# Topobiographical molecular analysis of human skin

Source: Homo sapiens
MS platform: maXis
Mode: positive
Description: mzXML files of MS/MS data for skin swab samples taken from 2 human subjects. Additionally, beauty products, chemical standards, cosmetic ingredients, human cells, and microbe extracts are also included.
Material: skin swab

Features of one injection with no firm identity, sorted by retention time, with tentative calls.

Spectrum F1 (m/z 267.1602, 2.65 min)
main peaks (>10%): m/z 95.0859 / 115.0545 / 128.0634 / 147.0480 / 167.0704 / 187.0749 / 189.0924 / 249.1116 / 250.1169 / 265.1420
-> Tentative composition C15H23O4+. A better scan would help confirm this.

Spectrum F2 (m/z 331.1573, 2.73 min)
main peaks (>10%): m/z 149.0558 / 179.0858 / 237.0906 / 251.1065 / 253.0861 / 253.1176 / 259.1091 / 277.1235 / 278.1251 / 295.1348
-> Tentative composition C19H23O5+. Estimated probability 0.59.
Assigned peaks: 277.1235 = C19H17O2+ loss of 3 H2O | 259.1091 = C19H15O+ loss of H8O4 | 253.0861 = C16H13O3+ loss of C3H10O2 | 251.1065 = C17H15O2+ loss of C2H8O3 | 237.0906 = C16H13O2+ loss of C3H10O3 | 179.0858 = C14H11+

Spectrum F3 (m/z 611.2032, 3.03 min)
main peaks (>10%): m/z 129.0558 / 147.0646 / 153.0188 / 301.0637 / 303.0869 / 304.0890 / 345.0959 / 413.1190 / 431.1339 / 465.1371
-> [M+H]+ of C28H34O15; a weak lead is Hesperidin, COc1ccc(C2CC(=O)c3c(O)cc(OC4OC(COC5OC(C)C(O)C(O)C5O)C(O)C(O)C4O)cc3O2)cc1O or something close to it. Likely class: Flavonoids. Estimated probability 0.64.
Assigned peaks: 465.1371 = C22H25O11+ | 431.1339 = C22H23O9+ | 413.1190 = C22H21O8+ | 345.0959 = C18H17O7+ | 153.0188 = C7H5O4+ | 147.0646 = C6H11O4+ | 129.0558 = C6H9O3+
Chance of each structure for C28H34O15 [M+H]+: Hesperidin, COc1ccc(C2CC(=O)c3c(O)cc(OC4OC(COC5OC(C)C(O)C(O)C5O)C(O)C(O)C4O)cc3O2)cc1O: 0.64 | Clematin, COc1cc(C2CC(=O)c3c(O)cc(OC4OC(COC5OC(C)C(O)C(O)C5O)C(O)C(O)C4O)cc3O2)ccc1O: 0.04 | Neohesperidin, COc1ccc(C2CC(=O)c3c(O)cc(OC4OC(CO)C(O)C(O)C4OC4OC(C)C(O)C(O)C4O)cc3O2)cc1O: 0.04 | COc1ccc(C=CC(=O)c2c(O)cc(OC3OC(CO)C(O)C(O)C3OC3OC(C)C(O)C(O)C3O)cc2O)cc1O: 0.03 | other: 0.25

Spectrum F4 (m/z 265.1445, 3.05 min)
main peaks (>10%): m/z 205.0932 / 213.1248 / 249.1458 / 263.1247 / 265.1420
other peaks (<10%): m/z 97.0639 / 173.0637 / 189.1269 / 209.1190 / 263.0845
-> Tentative composition C15H21O4+. A better scan would help confirm this.

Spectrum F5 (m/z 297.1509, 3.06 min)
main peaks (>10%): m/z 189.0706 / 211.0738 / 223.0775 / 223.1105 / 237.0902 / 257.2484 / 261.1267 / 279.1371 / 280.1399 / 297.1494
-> Tentative composition C19H21O3+. Estimated probability 0.61.
Assigned peaks: 297.1494 = C19H21O3+ (precursor) | 279.1371 = C19H19O2+ loss of H2O | 261.1267 = C19H17O+ loss of 2 H2O | 237.0902 = C16H13O2+ loss of C3H8O | 223.1105 = C16H15O+ loss of C3H6O2 | 211.0738 = C14H11O2+ loss of C5H10O

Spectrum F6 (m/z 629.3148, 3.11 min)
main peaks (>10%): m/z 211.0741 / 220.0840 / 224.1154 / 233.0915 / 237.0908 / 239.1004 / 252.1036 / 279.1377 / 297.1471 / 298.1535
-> Tentative composition C38H45O8+. A better scan would help confirm this. Estimated probability 0.87.
Assigned peaks: 297.1471 = C19H21O3+ | 279.1377 = C19H19O2+ | 237.0908 = C16H13O2+ | 211.0741 = C14H11O2+

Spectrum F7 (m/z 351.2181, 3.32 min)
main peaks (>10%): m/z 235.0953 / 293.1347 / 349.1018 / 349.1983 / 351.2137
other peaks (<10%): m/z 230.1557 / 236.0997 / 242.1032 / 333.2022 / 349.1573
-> Tentative composition C20H31O5+. A better scan would help confirm this.

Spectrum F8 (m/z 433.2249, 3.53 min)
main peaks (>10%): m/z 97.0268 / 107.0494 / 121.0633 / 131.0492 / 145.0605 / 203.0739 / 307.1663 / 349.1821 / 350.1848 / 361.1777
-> Ion C24H33O7+, likely [M+H]+ of C24H32O7; structure open. A better scan would help confirm this. Estimated probability 0.83.
Assigned peaks: 361.1777 = C24H25O3+ loss of H8O4 | 307.1663 = C21H23O2+ | 131.0492 = C9H7O+ | 121.0633 = C8H9O+ | 107.0494 = C7H7O+ | 97.0268 = C5H5O2+

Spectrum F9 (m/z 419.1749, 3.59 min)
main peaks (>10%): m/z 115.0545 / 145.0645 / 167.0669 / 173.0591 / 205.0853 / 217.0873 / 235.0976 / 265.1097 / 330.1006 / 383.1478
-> [M+H]+ of C22H26O8; best candidate, uncertain: syringaresinol, COc1cc(C2OCC3C(c4cc(OC)c(O)c(OC)c4)OCC23)cc(OC)c1O. Estimated probability 0.58.
Assigned peaks: 383.1478 = C22H23O6+ loss of 2 H2O | 235.0976 = C13H15O4+ | 205.0853 = C12H13O3+ | 173.0591 = C11H9O2+ | 145.0645 = C10H9O+ | 115.0545 = C9H7+
Chance of each structure for C22H26O8 [M+H]+: syringaresinol, COc1cc(C2OCC3C(c4cc(OC)c(O)c(OC)c4)OCC23)cc(OC)c1O: 0.58 | other: 0.42

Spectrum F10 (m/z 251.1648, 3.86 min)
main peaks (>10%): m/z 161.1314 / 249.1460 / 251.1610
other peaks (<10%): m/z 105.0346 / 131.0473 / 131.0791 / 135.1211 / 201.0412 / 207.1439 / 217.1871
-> Tentative composition C15H23O3+. A better scan would help confirm this.

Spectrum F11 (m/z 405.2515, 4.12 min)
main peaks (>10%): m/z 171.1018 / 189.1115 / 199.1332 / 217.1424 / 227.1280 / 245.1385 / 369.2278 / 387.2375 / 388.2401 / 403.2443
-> Tentative composition C20H37O8+.
Assigned peaks: 387.2375 = C20H35O7+ loss of H2O | 369.2278 = C20H33O6+ loss of 2 H2O | 245.1385 = C12H21O5+ | 227.1280 = C12H19O4+ | 217.1424 = C11H21O4+ | 199.1332 = C11H19O3+ | 189.1115 = C9H17O4+ | 171.1018 = C9H15O3+

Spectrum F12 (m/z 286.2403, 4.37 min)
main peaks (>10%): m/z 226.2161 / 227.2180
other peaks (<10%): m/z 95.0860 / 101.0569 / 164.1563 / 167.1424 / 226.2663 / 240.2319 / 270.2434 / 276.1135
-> Tentative composition C16H32NO3+. Estimated probability 0.57.
Assigned peaks: 240.2319 = C15H30NO+ loss of CH2O2 | 226.2161 = C14H28NO+ loss of C2H4O2 | 167.1424 = C11H19O+ | 95.0860 = C7H11+

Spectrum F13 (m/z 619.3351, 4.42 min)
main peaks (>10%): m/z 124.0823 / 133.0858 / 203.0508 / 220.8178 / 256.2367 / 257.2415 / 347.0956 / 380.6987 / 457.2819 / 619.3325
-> Tentative composition C28H52NaO13+. This ion alone may not settle the call.

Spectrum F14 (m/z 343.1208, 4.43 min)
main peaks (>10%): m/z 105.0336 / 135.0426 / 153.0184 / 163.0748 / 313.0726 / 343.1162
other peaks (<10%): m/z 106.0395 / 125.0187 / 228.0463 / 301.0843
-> Tentative composition C19H19O6+. A better scan would help confirm this.

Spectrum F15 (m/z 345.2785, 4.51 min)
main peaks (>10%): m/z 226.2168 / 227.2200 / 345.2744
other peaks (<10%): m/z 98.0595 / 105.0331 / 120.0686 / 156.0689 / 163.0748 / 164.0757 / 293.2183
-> [M+H]+ of C18H36N2O4; a weak lead is CCCCCCCCCCCC(=O)NCCN(CCO)CC(=O)O or something close to it. Estimated probability 0.68.
Assigned peaks: 345.2744 = C18H37N2O4+ (precursor) | 226.2168 = C14H28NO+ | 163.0748 = C10H11O2+
Chance of each structure for C18H36N2O4 [M+H]+: CCCCCCCCCCCC(=O)NCCN(CCO)CC(=O)O: 0.68 | other: 0.32

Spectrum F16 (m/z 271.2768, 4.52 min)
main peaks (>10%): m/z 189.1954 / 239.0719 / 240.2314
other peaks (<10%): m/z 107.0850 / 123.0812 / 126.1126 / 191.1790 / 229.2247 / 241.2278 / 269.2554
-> [M+H]+ of C16H34N2O; a weak lead is putrescine-C12:0, CCCCCCCCCCCC(=O)NCCCCN or something close to it. A better scan would help confirm this. Estimated probability 0.50.
Assigned peaks: 241.2278 = C14H29N2O+ loss of C2H6 | 240.2314 = C15H30NO+ loss of CH5N | 229.2247 = C13H29N2O+ loss of C3H6 | 189.1954 = C10H25N2O+ loss of C6H10 | 123.0812 = C8H11O+ | 107.0850 = C8H11+

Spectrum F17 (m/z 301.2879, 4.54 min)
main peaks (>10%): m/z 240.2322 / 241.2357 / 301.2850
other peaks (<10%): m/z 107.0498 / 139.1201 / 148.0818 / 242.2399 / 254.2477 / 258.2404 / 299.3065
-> [M+H]+ of C17H36N2O2; a weak lead is lauramidopropyl dimethylamine oxide, CCCCCCCCCCCC(=O)NCCC[N+](C)(C)[O-] or something close to it. Estimated probability 0.63.
Assigned peaks: 301.2850 = C17H37N2O2+ (precursor) | 254.2477 = C16H32NO+ loss of CH5NO | 240.2322 = C15H30NO+ loss of C2H7NO
Chance of each structure for C17H36N2O2 [M+H]+: lauramidopropyl dimethylamine oxide, CCCCCCCCCCCC(=O)NCCC[N+](C)(C)[O-]: 0.63 | other: 0.37

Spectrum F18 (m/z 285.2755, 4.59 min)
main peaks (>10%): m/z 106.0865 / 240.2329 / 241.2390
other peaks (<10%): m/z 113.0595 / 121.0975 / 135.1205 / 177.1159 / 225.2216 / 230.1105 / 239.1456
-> Tentative composition C18H37O2+. A better scan would help confirm this. Much of the strong signal is not assigned to this ion.

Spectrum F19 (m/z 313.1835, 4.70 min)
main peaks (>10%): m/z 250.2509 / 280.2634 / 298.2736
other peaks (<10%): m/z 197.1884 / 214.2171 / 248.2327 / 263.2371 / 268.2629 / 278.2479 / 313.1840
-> Tentative composition C15H30NaO3S+. This ion alone may not settle the call. Much of the strong signal is not assigned to this ion.

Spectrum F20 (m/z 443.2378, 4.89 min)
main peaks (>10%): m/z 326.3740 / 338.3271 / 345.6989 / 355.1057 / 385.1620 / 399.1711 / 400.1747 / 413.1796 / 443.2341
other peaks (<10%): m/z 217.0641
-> Tentative composition C28H31N2O3+. Estimated probability 0.56.
Assigned peaks: 443.2341 = C28H31N2O3+ (precursor) | 413.1796 = C26H25N2O3+ loss of C2H6 | 399.1711 = C25H23N2O3+ loss of C3H8 | 217.0641 = C16H9O+

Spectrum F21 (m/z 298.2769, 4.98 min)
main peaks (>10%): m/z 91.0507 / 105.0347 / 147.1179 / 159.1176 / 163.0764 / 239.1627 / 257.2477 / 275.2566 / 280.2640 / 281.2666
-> Tentative composition C18H36NO2+. Estimated probability 0.86.
Assigned peaks: 280.2640 = C18H34NO+ loss of H2O | 257.2477 = C16H33O2+ loss of C2H3N | 159.1176 = C12H15+ | 147.1179 = C11H15+

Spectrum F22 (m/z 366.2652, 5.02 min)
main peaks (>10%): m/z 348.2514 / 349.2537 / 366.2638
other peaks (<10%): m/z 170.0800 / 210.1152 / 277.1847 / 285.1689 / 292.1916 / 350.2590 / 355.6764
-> Tentative composition C21H36NO4+. A better scan would help confirm this. Estimated probability 0.73.
Assigned peaks: 366.2638 = C21H36NO4+ (precursor) | 348.2514 = C21H34NO3+ loss of H2O | 292.1916 = C17H26NO3+ loss of C4H10O | 170.0800 = C8H12NO3+

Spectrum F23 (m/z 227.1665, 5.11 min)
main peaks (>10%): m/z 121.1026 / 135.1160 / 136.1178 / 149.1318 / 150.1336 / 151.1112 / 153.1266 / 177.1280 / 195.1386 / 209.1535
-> [M+H]+ of C13H22O3; a weak lead is Methyl dihydrojasmonate, CCCCCC1C(=O)CCC1CC(=O)OC or something close to it. Estimated probability 0.62.
Assigned peaks: 209.1535 = C13H21O2+ loss of H2O | 195.1386 = C12H19O2+ loss of CH4O | 177.1280 = C12H17O+ loss of CH6O2 | 153.1266 = C10H17O+ loss of C3H6O2 | 151.1112 = C10H15O+ loss of C3H8O2 | 149.1318 = C11H17+ loss of C2H6O3 | 135.1160 = C10H15+ loss of C3H8O3
Chance of each structure for C13H22O3 [M+H]+: Methyl dihydrojasmonate, CCCCCC1C(=O)CCC1CC(=O)OC: 0.12 | other: 0.88

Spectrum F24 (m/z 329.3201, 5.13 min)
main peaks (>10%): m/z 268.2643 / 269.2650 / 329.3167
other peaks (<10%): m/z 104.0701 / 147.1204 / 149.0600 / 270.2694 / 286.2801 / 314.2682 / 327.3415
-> [M+H]+ of C19H40N2O2; a weak lead is N,N-dimethyl-3-(tetradecanoylamino)propan-1-amine oxide, CCCCCCCCCCCCCC(=O)NCCC[N+](C)(C)[O-] or something close to it. Estimated probability 0.64.
Assigned peaks: 329.3167 = C19H41N2O2+ (precursor) | 268.2643 = C17H34NO+ loss of C2H7NO
Chance of each structure for C19H40N2O2 [M+H]+: N,N-dimethyl-3-(tetradecanoylamino)propan-1-amine oxide, CCCCCCCCCCCCCC(=O)NCCC[N+](C)(C)[O-]: 0.64 | other: 0.36

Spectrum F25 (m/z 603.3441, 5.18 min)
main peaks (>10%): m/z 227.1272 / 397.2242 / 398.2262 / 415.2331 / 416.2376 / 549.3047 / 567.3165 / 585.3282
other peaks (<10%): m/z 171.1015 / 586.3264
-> Tentative composition C30H51O12+.
Assigned peaks: 585.3282 = C30H49O11+ loss of H2O | 567.3165 = C30H47O10+ loss of 2 H2O | 549.3047 = C30H45O9+ loss of 3 H2O | 415.2331 = C21H35O8+ | 397.2242 = C21H33O7+ | 227.1272 = C12H19O4+ | 171.1015 = C9H15O3+

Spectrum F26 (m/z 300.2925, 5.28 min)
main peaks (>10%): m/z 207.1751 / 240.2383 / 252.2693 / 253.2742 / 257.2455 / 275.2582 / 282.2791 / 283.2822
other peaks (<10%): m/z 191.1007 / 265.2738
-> Tentative composition C18H38NO2+. Estimated probability 0.86.
Assigned peaks: 282.2791 = C18H36NO+ loss of H2O | 257.2455 = C16H33O2+ loss of C2H5N | 252.2693 = C17H34N+ loss of CH4O2

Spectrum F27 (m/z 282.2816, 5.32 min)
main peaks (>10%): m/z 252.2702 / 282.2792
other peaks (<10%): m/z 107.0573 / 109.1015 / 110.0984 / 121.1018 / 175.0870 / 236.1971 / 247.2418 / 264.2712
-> Tentative composition C18H36NO+.

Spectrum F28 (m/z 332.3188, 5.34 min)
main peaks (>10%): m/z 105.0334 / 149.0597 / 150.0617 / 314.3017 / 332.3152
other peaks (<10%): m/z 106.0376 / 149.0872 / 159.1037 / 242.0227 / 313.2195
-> Tentative composition C19H42NO3+. A better scan would help confirm this.

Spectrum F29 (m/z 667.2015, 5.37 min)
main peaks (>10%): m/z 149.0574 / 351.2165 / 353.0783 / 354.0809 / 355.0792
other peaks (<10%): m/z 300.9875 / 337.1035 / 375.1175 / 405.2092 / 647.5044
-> Tentative composition C32H36NaO14+. A better scan would help confirm this. Estimated probability 0.78.
Assigned peaks: 351.2165 = C20H31O5+

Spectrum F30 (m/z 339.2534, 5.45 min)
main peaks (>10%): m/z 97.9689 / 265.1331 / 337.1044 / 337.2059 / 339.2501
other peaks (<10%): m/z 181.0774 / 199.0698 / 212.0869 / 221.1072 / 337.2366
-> Tentative composition C18H36NaO4+. A better scan would help confirm this. Much of the strong signal is not assigned to this ion.
